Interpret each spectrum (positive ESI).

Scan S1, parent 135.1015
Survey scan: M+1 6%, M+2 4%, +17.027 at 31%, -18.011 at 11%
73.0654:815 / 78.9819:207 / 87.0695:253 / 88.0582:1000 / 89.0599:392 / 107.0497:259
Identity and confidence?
Best ion formula, uncertain: C6H15O3+. This spectrum alone may not be enough to confirm it. Some main peaks are unassigned, so the spectrum may be mixed. Retention time: 1033 s. CE 35.

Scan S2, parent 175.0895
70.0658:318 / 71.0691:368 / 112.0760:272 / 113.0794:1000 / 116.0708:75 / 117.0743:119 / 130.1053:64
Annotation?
Low-mass fragments fit 70.0658 C4H8N+. The spectrum may be mixed. Retention time: 381 s. CE 35.

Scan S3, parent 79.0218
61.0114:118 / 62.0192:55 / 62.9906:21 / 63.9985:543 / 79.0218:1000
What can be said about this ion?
[M+H]+ of C2H6OS; probably Dimethyl sulfoxide, C[S+](C)[O-] or a near isomer. Confidence 0.87. Retention time: 1379 s. CE 35.
Peak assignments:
  61.0114 C2H5S+
  79.0218 C2H7OS+ precursor
Chance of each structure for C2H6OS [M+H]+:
  Dimethyl sulfoxide, C[S+](C)[O-], p=0.45
  not listed, p=0.55

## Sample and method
Species: Mus musculus
Instrument: Thermo Q Exactive Orbitrap
Study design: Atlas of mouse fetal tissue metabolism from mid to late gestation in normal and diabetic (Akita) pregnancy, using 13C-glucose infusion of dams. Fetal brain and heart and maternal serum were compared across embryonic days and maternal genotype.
Genotype: wild type dam
Material: fetal brain
Time: embryonic day 15
Treatment: 13C-glucose infusion of dam for 3 hours
Health: normal pregnancy (euglycemic)
Dataset: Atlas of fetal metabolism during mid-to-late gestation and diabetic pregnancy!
